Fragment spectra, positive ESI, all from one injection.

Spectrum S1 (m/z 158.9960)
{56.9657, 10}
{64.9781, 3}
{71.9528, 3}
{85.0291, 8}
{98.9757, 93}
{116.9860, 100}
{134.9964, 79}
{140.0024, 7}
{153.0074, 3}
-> Likely inorganic or metal-containing ion. Observed at 372 s.

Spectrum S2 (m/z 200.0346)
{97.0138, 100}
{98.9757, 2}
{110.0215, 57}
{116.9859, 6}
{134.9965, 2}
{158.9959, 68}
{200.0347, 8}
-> [M+Na]+ of C6H11NO3S; best candidate, uncertain: 2-amino-3-prop-2-enylsulfinylpropanoic acid, C=CC[S+]([O-])CC(N)C(=O)O. Class: Carboxylic acids and derivatives. Observed at 440 s.
Peak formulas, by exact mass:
  110.0215 = C3H5NNaO2+
  200.0347 = C6H11NNaO3S+ precursor
Chance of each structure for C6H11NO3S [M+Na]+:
  2-amino-3-prop-2-enylsulfinylpropanoic acid, C=CC[S+]([O-])CC(N)C(=O)O (62%)
  something else (38%)

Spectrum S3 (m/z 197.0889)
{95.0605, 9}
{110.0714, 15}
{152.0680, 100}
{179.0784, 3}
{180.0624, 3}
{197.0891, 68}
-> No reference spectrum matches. Tentative formulas, best first: C7H12F3N2O+ (score 0.16, explains 58%); C7H14N2NaO3+ (score 0.11, explains 58%). Losses from the precursor: CH3NO to 152.0680. Observed at 524 s.

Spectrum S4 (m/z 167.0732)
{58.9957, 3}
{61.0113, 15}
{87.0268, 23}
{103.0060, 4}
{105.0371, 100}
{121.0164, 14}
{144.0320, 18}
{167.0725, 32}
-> [M+H]+ of C6H14O3S; best candidate, uncertain: 2-[2-(2-hydroxyethylsulfanyl)ethoxy]ethanol, OCCOCCSCCO. Observed at 387 s.
Peak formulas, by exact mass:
  61.0113 = C2H5S+
  87.0268 = C4H7S+
  105.0371 = C4H9OS+
  167.0725 = C6H15O3S+ precursor
Chance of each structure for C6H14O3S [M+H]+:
  2-[2-(2-hydroxyethylsulfanyl)ethoxy]ethanol, OCCOCCSCCO (70%)
  something else (30%)

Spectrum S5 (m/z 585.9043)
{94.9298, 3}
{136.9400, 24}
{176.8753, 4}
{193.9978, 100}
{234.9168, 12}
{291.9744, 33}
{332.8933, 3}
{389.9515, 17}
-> Likely inorganic or metal-containing ion. Observed at 405 s.

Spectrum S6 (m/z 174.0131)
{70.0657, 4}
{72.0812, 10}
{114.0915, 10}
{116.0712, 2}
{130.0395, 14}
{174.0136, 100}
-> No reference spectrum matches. No confident formula. Observed at 444 s.

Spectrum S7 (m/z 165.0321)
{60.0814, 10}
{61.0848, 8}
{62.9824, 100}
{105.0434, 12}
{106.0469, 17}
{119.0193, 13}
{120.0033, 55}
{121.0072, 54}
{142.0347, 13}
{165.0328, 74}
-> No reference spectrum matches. No confident formula. Observed at 500 s.

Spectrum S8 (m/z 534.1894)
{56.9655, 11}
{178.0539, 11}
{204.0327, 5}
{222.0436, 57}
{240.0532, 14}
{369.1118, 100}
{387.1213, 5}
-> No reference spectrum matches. Tentative formulas, best first: C25H32N3O8S+ (score 0.29, explains 90%). Observed at 320 s.

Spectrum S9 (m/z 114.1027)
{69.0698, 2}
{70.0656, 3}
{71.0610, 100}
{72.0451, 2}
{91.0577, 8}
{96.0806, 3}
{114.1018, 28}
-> Tentative composition C5H12N3+. Observed at 591 s.
Peak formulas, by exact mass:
  71.0610 = C3H7N2+
  114.1018 = C5H12N3+ precursor

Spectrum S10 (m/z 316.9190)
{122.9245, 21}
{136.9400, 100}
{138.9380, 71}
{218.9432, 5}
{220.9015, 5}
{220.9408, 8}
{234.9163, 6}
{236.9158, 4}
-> Likely inorganic or metal-containing ion. Observed at 405 s.

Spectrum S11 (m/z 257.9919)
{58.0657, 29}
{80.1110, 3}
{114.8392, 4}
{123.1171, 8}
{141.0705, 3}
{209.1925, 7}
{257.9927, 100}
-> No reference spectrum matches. No confident formula. Observed at 419 s.

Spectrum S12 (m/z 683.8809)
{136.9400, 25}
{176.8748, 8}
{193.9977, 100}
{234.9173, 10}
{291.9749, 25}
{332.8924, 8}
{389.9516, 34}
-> Likely inorganic or metal-containing ion. Observed at 405 s.

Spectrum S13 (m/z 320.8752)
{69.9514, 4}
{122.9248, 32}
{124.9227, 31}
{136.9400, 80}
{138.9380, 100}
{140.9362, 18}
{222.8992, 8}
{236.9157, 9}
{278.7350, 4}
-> Likely inorganic or metal-containing ion. Observed at 402 s.

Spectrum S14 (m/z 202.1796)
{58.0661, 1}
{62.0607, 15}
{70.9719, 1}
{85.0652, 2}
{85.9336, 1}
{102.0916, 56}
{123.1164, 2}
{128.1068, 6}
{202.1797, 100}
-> Tentatively 4-Hydroxy-1-(2-hydroxyethyl)-2,2,6,6-tetramethylpiperidine, CC1(C)CC(O)CC(C)(C)N1CCO or a related isomer (C11H23NO2, [M+H]+). Class: Piperidines. Observed at 540 s.
Peak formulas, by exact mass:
  62.0607 = C2H8NO+
  85.0652 = C5H9O+
  102.0916 = C5H12NO+
  128.1068 = C7H14NO+
  202.1797 = C11H24NO2+ precursor
Chance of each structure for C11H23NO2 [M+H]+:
  4-Hydroxy-1-(2-hydroxyethyl)-2,2,6,6-tetramethylpiperidine, CC1(C)CC(O)CC(C)(C)N1CCO (39%)
  1-(2-hydroxyethyl)-2,2,5,6-tetramethylpiperidin-4-ol, CC1C(O)CC(C)(C)N(CCO)C1C (4%)
  1-(2-hydroxyethyl)-2,2,5,5-tetramethylpiperidin-4-ol, CC1(C)CN(CCO)C(C)(C)CC1O (4%)
  something else (53%)

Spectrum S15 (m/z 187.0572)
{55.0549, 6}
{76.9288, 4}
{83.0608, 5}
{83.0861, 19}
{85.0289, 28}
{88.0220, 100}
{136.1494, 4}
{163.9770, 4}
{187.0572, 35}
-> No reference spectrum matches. No confident formula. Observed at 284 s.

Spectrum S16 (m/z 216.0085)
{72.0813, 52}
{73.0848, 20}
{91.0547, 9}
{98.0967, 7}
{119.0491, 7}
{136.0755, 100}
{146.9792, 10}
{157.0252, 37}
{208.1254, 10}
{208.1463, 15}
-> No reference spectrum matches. No confident formula. Observed at 441 s.

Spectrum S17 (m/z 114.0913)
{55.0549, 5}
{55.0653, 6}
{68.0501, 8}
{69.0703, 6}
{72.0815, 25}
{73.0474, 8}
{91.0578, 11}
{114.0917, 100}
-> Ion C6H12NO+, likely [M+H]+ of C6H11NO; structure open. Observed at 389 s.
Peak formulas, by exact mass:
  55.0549 = C4H7+
  68.0501 = C4H6N+
  69.0703 = C5H9+
  72.0815 = C4H10N+
  114.0917 = C6H12NO+ precursor
Chance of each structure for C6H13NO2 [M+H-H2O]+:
  beta-Homovaline, CC(C)C(N)CC(=O)O (16%)
  something else (84%)

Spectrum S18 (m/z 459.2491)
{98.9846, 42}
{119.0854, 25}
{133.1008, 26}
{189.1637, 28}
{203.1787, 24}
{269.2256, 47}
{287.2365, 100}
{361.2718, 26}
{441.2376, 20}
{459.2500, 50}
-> Tentatively the lipid LPA 20:4 (C23H39O7P, [M+H]+). Observed at 302 s.
Peak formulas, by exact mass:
  98.9846 = H4O4P+
  119.0854 = C9H11+
  133.1008 = C10H13+
  189.1637 = C14H21+
  203.1787 = C15H23+
  269.2256 = C20H29+
  287.2365 = C20H31O+
  459.2500 = C23H40O7P+ precursor

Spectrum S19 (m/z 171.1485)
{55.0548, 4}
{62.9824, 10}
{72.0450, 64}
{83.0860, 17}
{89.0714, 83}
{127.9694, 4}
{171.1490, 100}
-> Ion C9H19N2O+, likely [M+H]+ of C9H18N2O; structure open. Observed at 367 s.
Peak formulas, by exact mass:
  55.0548 = C4H7+
  72.0450 = C3H6NO+
  83.0860 = C6H11+
  89.0714 = C3H9N2O+
  171.1490 = C9H19N2O+ precursor
Chance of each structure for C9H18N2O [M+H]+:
  3-Cyclohexyl-1,1-dimethylurea, CN(C)C(=O)NC1CCCCC1 (28%)
  something else (72%)

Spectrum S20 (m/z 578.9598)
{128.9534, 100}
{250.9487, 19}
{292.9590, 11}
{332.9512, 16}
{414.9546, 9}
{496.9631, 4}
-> Likely inorganic or metal-containing ion. Observed at 484 s.

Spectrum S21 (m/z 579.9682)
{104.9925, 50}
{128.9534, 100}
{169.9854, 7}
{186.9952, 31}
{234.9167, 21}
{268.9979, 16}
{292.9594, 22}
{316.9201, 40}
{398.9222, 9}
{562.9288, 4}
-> Likely inorganic or metal-containing ion. Observed at 464 s.

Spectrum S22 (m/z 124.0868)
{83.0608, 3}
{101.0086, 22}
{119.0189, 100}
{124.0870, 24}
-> Tentative composition C6H10N3+. May be an in-source fragment. Much of the strong signal is not assigned to this ion. Observed at 333 s.

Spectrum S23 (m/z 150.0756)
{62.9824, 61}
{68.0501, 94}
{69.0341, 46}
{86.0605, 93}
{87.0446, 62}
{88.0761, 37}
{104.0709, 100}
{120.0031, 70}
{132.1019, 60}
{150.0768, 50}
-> [M+H]+ of C5H11NO4; best candidate, uncertain: NC(CC(O)CO)C(=O)O. Class: Carboxylic acids and derivatives. Observed at 563 s.
Peak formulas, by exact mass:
  68.0501 = C4H6N+
  69.0341 = C4H5O+
  86.0605 = C4H8NO+
  87.0446 = C4H7O2+
  88.0761 = C4H10NO+
  104.0709 = C4H10NO2+
  150.0768 = C5H12NO4+ precursor
Chance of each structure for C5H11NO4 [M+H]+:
  NC(CC(O)CO)C(=O)O (62%)
  2-amino-4,4-dihydroxy-3-methylbutanoic acid, CC(C(O)O)C(N)C(=O)O (6%)
  something else (32%)

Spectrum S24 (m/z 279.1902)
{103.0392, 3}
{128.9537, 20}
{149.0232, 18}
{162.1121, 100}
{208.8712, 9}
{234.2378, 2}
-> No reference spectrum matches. Tentative formulas, best first: C12H27N2O5+ (score 0.33, explains 64%). Observed at 504 s.

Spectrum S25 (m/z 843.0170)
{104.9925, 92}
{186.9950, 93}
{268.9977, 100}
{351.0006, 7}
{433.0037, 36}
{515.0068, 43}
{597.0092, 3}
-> Probably not a sample metabolite as such: salt cluster ion, C20H30O20Na11+. Observed at 480 s.

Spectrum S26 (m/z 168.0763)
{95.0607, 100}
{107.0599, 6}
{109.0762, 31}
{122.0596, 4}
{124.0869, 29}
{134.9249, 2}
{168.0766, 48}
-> Likely Spinacine, O=C(O)C1Cc2[nH]cnc2CN1 (C7H9N3O2, [M+H]+). Class: Carboxylic acids and derivatives. Observed at 554 s.
Peak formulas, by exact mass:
  95.0607 = C5H7N2+
  107.0599 = C6H7N2+
  109.0762 = C6H9N2+
  124.0869 = C6H10N3+
  168.0766 = C7H10N3O2+ precursor
Chance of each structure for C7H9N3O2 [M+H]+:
  Spinacine, O=C(O)C1Cc2[nH]cnc2CN1 (83%)
  something else (17%)

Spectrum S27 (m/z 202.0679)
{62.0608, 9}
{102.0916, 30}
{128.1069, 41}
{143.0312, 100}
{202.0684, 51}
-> Ion C6H13NNaO5+, likely [M+Na]+ of C6H13NO5; structure open. This spectrum alone may not be enough to confirm it. Observed at 522 s.
Peak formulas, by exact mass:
  62.0608 = C2H8NO+
  143.0312 = C4H8NaO4+
  202.0684 = C6H13NNaO5+ precursor
Chance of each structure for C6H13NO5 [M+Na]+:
  2-amino-3,4,5,6-tetrahydroxyhexanal, NC(C=O)C(O)C(O)C(O)CO (44%)
  Glucosamine, NC1C(O)OC(CO)C(O)C1O (5%)
  6-iminohexane-1,2,3,4,5-pentol, N=CC(O)C(O)C(O)C(O)CO (3%)
  something else (48%)

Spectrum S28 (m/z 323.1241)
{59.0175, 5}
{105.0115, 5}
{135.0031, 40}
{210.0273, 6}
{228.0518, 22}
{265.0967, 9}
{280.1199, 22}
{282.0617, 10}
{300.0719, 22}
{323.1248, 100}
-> Tentative composition C15H24KO5+. Another ion of the same compound would help confirm this. Observed at 342 s.

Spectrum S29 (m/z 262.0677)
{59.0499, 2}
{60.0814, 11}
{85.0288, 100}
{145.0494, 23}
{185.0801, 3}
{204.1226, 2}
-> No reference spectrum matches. Tentative formulas, best first: C8H17KNO6+ (score 0.25, explains 61%); C6H17NO8P+ (score 0.18, explains 38%); C11H13NNaO5+ (score 0.09, explains 56%). Small ions: 85.0288 C4H5O2+. Commonly read as 85.0288 (the acylcarnitine marker), though other structures fit. Observed at 419 s.

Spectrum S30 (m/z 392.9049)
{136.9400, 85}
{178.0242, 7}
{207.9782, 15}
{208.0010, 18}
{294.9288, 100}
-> Likely inorganic or metal-containing ion. Observed at 411 s.

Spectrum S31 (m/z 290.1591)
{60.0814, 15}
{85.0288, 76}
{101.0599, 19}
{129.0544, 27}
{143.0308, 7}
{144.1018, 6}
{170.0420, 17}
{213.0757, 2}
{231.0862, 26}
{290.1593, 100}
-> Tentatively the lipid CAR 6:1;O2 (C13H23NO6, [M+H]+). Observed at 589 s.
Peak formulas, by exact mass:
  60.0814 = C3H10N+
  85.0288 = C4H5O2+
  101.0599 = C5H9O2+
  129.0544 = C6H9O3+
  144.1018 = C7H14NO2+
  231.0862 = C10H15O6+
  290.1593 = C13H24NO6+ precursor

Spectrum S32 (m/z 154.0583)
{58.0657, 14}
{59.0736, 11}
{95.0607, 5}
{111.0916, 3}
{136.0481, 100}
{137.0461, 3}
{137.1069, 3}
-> Likely Creatine, CN(CC(=O)O)C(=N)N (C4H9N3O2, [M+Na]+). Observed at 530 s.
Peak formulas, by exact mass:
  58.0657 = C3H8N+
  136.0481 = C4H7N3NaO+
Chance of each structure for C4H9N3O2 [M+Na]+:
  Creatine, CN(CC(=O)O)C(=N)N (72%)
  something else (28%)

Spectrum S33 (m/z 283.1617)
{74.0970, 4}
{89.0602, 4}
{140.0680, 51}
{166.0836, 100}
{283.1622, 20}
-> Tentative composition C12H24N2NaO4+. Another ion of the same compound would help confirm this. Observed at 354 s.
Peak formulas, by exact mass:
  74.0970 = C4H12N+
  140.0680 = C5H11NNaO2+
  166.0836 = C7H13NNaO2+
  283.1622 = C12H24N2NaO4+ precursor

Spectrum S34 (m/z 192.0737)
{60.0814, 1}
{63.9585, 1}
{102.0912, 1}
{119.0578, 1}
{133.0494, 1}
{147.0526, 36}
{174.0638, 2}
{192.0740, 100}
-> Tentatively 1-Methyl-L-histidine, Cn1cnc(CC(N)C(=O)O)c1 or a related isomer (C7H11N3O2, [M+Na]+). Class: Carboxylic acids and derivatives. Observed at 491 s.
Peak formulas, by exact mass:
  147.0526 = C6H8N2NaO+
  174.0638 = C7H9N3NaO+
  192.0740 = C7H11N3NaO2+ precursor
Chance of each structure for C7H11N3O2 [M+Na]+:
  1-Methyl-L-histidine, Cn1cnc(CC(N)C(=O)O)c1 (39%)
  3-methylhistidine, Cn1cncc1CC(N)C(=O)O (5%)
  something else (56%)

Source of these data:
Source: Homo sapiens
Mass spectrometer: Q-Exactive HF
Study design: Metabolomic and lipidomic profiling of samples from people taking part in intensive mindfulness training retreats. Samples were collected before and after the training to look for molecular changes linked to mindfulness.
Treatment: after mindfulness training
Time: after training
Data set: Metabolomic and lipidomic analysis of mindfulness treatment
